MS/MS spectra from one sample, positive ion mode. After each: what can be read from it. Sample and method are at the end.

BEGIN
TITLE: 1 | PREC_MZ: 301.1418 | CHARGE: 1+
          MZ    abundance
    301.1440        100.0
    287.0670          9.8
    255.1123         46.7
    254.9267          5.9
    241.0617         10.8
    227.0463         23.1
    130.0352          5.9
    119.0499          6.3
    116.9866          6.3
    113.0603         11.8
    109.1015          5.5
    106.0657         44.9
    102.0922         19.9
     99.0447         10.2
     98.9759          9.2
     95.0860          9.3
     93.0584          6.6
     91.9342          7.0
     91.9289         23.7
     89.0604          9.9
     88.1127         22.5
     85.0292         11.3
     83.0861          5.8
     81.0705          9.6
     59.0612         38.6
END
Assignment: By mass alone: 109.1015 C8H13+, 106.0657 C7H8N+, 95.0860 C7H11+, 89.0604 C4H9O2+, 88.1127 C5H14N+, 85.0292 C4H5O2+, 83.0861 C6H11+, 81.0705 C6H9+, 59.0612 C2H7N2+. Possible markers: 89.0604 (polyethylene glycol unit). Candidate ion formulas, none certain: C14H17N6O2+ (score 0.08, explains 79%). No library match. It comes off at 2.0 min.

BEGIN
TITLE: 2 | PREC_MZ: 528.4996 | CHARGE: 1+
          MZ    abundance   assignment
    511.4731         11.1 C32H63O4+ (loss of NH3)
    487.3512         25.7
    358.2739         11.0
    329.2676         21.9
    312.2620          3.0
    311.2591         46.0
    147.0653         29.9   C6H11O4+
    129.0551         42.1    C6H9O3+
    127.1483          3.8
    114.0670         12.8
    113.1333          5.4     C8H17+
    112.1127         14.7
    111.0448         38.5    C6H7O2+
    102.1283         18.9
    102.0922          4.8
    101.0605         31.5    C5H9O2+
     99.1175          5.9     C7H15+
     91.9313         17.2
     88.1128         62.2
     86.0609          3.3
     85.1020         60.1     C6H13+
     83.0500          5.9     C5H7O+
     71.0864         92.8     C5H11+
     70.0660         11.9
     59.0613        100.0
     57.0708         65.3      C4H9+
END
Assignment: Composition C32H66NO4+; not identified further. Estimated probability 0.95. It comes off at 2.0 min.

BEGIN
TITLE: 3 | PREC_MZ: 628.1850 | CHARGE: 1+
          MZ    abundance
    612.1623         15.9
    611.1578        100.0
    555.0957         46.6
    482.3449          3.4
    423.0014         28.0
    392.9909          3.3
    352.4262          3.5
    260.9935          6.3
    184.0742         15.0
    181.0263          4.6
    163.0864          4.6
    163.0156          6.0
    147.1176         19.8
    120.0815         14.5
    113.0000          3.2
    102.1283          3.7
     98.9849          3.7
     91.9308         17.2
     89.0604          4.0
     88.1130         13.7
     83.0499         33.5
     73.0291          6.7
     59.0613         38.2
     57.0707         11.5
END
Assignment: By mass alone: 147.1176 C11H15+, 120.0815 C8H10N+, 88.1130 C5H14N+, 73.0291 C3H5O2+, 59.0613 C2H7N2+, 57.0707 C4H9+. No confident formula. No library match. It comes off at 2.0 min.

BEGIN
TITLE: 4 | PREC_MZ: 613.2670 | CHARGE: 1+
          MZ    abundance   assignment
    613.2602         15.4
    582.2422         28.9
    581.2402        100.0 C33H33N4O6+ (loss of CH4O)
    537.2510         12.0 C32H33N4O4+ (loss of C2H4O3)
    498.8543          7.4
    464.2119          9.0
    463.2136         29.1
    378.2056          7.8 C19H28N3O5+
    333.9259          7.6
    297.1239         62.0 C17H17N2O3+
    295.1086         70.4 C17H15N2O3+
    253.0979         60.6 C15H13N2O2+
    251.1163          9.3 C11H15N4O3+
    225.1029          8.5 C14H13N2O+
    184.0736          9.3
    168.9376          6.6
    104.1071         11.0   C5H14NO+
    103.0740          6.6
    102.1284         43.7    C6H16N+
    102.0919          8.1   C5H12NO+
     91.9351          7.0
     91.9302         43.6
     89.0607         14.8
     88.1128         48.0    C5H14N+
     70.0369          6.1
     59.0612         84.5    C2H7N2+
     55.0824          5.1
END
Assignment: Likely formula C34H36N4O7 ([M+H]+, ion C34H37N4O7+). Estimated probability 0.77. It comes off at 2.0 min.

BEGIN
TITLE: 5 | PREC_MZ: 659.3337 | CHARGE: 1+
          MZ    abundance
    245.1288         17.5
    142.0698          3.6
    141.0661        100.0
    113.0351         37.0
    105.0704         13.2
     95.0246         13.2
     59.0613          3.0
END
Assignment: By mass alone: 141.0661 C6H9N2O2+, 113.0351 C4H5N2O2+, 105.0704 C8H9+, 95.0246 C4H3N2O+. No confident formula. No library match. It comes off at 2.0 min.

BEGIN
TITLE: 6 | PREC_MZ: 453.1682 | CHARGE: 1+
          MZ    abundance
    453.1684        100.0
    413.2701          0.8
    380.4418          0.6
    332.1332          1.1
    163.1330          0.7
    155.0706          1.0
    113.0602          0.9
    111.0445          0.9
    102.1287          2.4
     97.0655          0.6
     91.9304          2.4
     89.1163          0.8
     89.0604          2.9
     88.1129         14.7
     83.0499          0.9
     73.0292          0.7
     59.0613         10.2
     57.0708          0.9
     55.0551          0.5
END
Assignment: By mass alone: 102.1287 C6H16N+, 89.0604 C4H9O2+, 88.1129 C5H14N+, 59.0613 C2H7N2+, 57.0708 C4H9+. Possible markers: 89.0604 (polyethylene glycol unit). No confident formula. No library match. It comes off at 2.0 min.

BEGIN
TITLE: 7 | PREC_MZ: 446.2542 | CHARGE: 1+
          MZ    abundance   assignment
    416.2165          3.5
    415.2120         12.6 C24H31O6+ (loss of CH5N)
    281.1385          4.8  C15H21O5+
    167.0342          5.2    C8H7O4+
    149.0236         33.3    C8H5O3+
    135.0808         31.9    C9H11O+
    129.0550          3.6
    120.0893          6.6
    119.0860        100.0     C9H11+
    119.0496         11.5     C8H7O+
    111.0447          3.2
    107.0861         12.1     C8H11+
    102.1284          3.9
     88.1128          6.4
     69.0343          6.1     C4H5O+
     59.0613         13.1
END
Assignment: Likely formula C25H32O6 ([M+NH4]+, ion C25H36NO6+). A better scan would help confirm this. Estimated probability 0.84. It comes off at 2.0 min.
Ranked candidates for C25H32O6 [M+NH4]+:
Cc1ccc(C2OC(C(O)CO)C3OC(c4ccc(C)c(C)c4)OC(C)C3O2)cc1C, p=0.12
Cc1ccc(C2OC3COC(c4ccc(C(C)C)cc4)OC3C(C(O)CO)O2)cc1C, p=0.08
Cc1ccc(C2OCC3OC(c4ccc(C(C)C)cc4)OC(C(O)CO)C3O2)cc1C, p=0.05
none of these, p=0.75

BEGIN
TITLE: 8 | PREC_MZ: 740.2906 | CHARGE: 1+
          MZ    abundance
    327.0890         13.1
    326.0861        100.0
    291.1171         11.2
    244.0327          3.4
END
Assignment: Candidate ion formulas, none certain: C38H46NO14+ (score 0.09, explains 100%). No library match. It comes off at 2.0 min.

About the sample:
Organism: Homo sapiens
MS platform: Q-Exactive
Preparation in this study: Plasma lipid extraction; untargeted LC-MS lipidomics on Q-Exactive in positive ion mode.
Method: positive mode LC-MS, Q-Exactive
Clinical group: early-stage lung cancer
Material: plasma
Project: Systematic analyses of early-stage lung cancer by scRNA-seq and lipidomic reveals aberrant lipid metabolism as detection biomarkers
